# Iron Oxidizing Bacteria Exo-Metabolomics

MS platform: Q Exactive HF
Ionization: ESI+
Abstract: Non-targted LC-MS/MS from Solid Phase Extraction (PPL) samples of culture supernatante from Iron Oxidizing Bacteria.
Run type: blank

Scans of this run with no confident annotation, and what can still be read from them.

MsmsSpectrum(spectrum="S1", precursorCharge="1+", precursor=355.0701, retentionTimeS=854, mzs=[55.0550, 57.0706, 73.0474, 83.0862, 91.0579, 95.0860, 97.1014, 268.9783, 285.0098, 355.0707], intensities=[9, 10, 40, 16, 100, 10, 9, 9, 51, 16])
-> Likely siloxane background ion.

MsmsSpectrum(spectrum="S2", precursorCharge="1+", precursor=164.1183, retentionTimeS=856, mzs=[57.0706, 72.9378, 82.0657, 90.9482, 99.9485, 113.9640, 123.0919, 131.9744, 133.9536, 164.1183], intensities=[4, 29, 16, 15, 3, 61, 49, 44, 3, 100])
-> Ion formula C9H14N3+; adduct and structure open. A better scan would help confirm this.

MsmsSpectrum(spectrum="S3", precursorCharge="1+", precursor=411.4308, retentionTimeS=856, mzs=[57.0706, 67.0549, 69.0705, 74.0970, 81.0705, 83.0863, 95.0860, 97.1017, 109.1014, 121.1018], intensities=[19, 6, 7, 100, 8, 6, 14, 6, 8, 4], assignment=["C4H9+", "C5H7+", "C5H9+", "C4H12N+", "C6H9+", "C6H11+", "C7H11+", "C7H13+", "C8H13+", ""])
-> Tentatively N-butyldocos-13-enamide, CCCCCCCCC=CCCCCCCCCCCCC(=O)NCCCC or a related isomer (C26H51NO, [M+NH4]+).

MsmsSpectrum(spectrum="S4", precursorCharge="1+", precursor=427.4258, retentionTimeS=857, mzs=[57.0706, 69.0705, 71.0862, 74.0970, 81.0704, 95.0862, 109.1019, 121.1013, 324.3261, 409.2756], intensities=[13, 3, 4, 100, 4, 7, 6, 3, 70, 6], assignment=["C4H9+", "", "C5H11+", "C4H12N+", "", "C7H11+", "C8H13+", "", "C21H42NO+", ""])
-> Tentative composition C26H55N2O2+.

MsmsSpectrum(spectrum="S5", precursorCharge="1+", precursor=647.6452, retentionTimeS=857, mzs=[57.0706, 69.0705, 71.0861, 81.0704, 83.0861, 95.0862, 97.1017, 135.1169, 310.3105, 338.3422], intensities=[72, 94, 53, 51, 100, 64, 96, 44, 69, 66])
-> Small ions: 135.1169 C10H15+, 97.1017 C7H13+, 95.0862 C7H11+, 83.0861 C6H11+, 81.0704 C6H9+, 71.0861 C5H11+, 69.0705 C5H9+, 57.0706 C4H9+.

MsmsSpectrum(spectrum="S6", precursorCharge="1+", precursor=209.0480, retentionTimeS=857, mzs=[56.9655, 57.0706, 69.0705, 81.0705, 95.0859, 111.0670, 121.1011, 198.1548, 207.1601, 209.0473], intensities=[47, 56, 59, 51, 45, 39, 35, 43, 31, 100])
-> Small ions: 111.0670 C4H7N4+, 81.0705 C6H9+, 69.0705 C5H9+, 57.0706 C4H9+.

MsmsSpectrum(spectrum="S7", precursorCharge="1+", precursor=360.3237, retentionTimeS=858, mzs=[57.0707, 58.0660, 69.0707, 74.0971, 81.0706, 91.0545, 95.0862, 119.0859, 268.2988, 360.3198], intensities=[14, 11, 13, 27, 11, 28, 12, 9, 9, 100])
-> Small ions: 119.0859 C9H11+, 95.0862 C7H11+, 91.0545 C7H7+, 81.0706 C6H9+, 74.0971 C4H12N+.

MsmsSpectrum(spectrum="S8", precursorCharge="1+", precursor=301.2850, retentionTimeS=858, mzs=[51.9407, 57.0705, 74.0971, 81.0705, 95.0858, 121.1014, 147.1172, 218.8686, 235.8714, 301.2884], intensities=[8, 14, 100, 10, 8, 7, 7, 13, 9, 16], assignment=["", "C4H9+", "C4H12N+", "C6H9+", "C7H11+", "C9H13+", "C11H15+", "", "", "C17H37N2O2+ (precursor)"])
-> Tentative composition C17H37N2O2+. The call may need more than this one scan.
Structure candidates for C17H36N2O2 [M+H]+, most likely first: 30% lauramidopropyl dimethylamine oxide, CCCCCCCCCCCC(=O)NCCC[N+](C)(C)[O-] | 4% 1-(dodecanoylamino)-N,N-dimethylpropan-1-amine oxide, CCCCCCCCCCCC(=O)NC(CC)[N+](C)(C)[O-] | 66% something else
